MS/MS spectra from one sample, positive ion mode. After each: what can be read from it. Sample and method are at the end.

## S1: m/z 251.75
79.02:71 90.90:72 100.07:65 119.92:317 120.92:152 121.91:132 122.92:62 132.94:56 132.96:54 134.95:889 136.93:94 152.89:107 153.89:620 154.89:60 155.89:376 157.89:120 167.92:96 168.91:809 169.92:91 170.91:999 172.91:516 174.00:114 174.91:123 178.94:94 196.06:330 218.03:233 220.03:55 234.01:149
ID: Reads as inorganic or metal-containing ion. This scan alone may not settle the call. Observed at 727 s.

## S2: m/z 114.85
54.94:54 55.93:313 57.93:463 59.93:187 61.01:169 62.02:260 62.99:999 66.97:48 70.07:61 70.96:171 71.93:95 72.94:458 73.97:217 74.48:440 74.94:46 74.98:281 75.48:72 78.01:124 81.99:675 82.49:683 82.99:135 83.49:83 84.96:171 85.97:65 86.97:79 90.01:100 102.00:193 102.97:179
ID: Reads as inorganic or metal-containing ion. This scan alone may not settle the call. Observed at 728 s.

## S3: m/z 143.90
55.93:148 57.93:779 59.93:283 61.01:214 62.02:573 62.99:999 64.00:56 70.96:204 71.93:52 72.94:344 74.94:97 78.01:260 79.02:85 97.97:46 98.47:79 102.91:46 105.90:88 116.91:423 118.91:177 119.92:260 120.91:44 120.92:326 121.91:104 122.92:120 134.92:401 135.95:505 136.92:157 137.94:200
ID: Reads as inorganic or metal-containing ion. This scan alone may not settle the call. Observed at 728 s.

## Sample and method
Organism or sample type: Brachypodium distachyon
MS platform: TripleTOF 6600
Study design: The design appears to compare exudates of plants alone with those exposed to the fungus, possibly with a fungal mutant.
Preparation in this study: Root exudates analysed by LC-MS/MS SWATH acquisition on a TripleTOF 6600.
Material: root exudate
Method: LC-MS/MS SWATH, TripleTOF 6600
Study: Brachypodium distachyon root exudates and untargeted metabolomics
Keywords: Untargeted metabolomics
